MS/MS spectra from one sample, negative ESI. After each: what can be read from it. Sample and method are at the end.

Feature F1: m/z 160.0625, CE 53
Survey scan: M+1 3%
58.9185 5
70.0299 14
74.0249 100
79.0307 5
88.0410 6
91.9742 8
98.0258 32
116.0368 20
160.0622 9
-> No annotation. RT = 2.5 min

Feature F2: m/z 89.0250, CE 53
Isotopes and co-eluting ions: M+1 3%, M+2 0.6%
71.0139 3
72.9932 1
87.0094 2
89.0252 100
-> C3H5O3-; most likely C3H6O3 as [M-H]-. No structure assigned. (p = 0.84). RT = 2.5 min.
Possible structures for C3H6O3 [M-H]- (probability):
  0.12 Lactic acid, CC(O)C(=O)O
  0.08 1,1-dihydroxypropan-2-one, CC(=O)C(O)O
  0.06 Dihydroxyacetone, O=C(CO)CO
  0.05 prop-2-ene-1,1,2-triol, C=C(O)C(O)O
  0.04 3,3-dihydroxypropanal, O=CCC(O)O
  0.65 not listed
Peak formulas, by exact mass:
  89.0252: C3H5O3- precursor
  72.9932: C2HO3- loss of CH4
  71.0139: C3H3O2- loss of H2O

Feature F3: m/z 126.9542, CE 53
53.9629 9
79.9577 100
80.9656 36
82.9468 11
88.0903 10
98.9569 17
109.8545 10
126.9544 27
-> Likely inorganic or metal-containing ion. (p = 0.80). RT = 2.4 min

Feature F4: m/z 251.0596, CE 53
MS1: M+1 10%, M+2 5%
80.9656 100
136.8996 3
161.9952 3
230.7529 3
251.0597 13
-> C9H15O6S-; most likely C9H16O6S as [M-H]-. No structure assigned. This scan alone may not settle the call. (p = 0.90). RT = 2.4 min.
Peak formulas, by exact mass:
  251.0597: C9H15O6S- precursor
  80.9656: HO3S-

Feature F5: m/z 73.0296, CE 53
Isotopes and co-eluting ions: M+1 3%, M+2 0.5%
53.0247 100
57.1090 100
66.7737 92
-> Best ion formula, uncertain: C3H5O2-. This scan alone may not settle the call. Much of the strong signal is not assigned to this ion. RT = 2.5 min

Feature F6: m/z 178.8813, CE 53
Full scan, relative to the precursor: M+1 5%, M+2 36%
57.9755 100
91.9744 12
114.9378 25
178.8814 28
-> Likely inorganic or metal-containing ion. This scan alone may not settle the call. (p = 0.78). RT = 2.5 min

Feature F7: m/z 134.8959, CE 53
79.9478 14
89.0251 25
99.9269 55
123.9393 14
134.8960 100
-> Likely inorganic or metal-containing ion. (p = 0.65) The spectrum may be mixed. RT = 2.5 min

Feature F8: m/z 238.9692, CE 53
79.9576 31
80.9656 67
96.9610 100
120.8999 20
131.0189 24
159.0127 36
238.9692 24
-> Likely inorganic or metal-containing ion. (p = 0.80). RT = 2.5 min

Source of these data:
Organism: Rattus norvegicus
Acquired on: Thermo Q Exactive Orbitrap
Study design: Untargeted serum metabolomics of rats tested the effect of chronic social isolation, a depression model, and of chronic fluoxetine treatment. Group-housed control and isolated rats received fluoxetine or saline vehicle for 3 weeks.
Material: serum
Treatment: fluoxetine
Health: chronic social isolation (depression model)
Dose: 15 mg/kg/day
Time: 3 weeks treatment
Project: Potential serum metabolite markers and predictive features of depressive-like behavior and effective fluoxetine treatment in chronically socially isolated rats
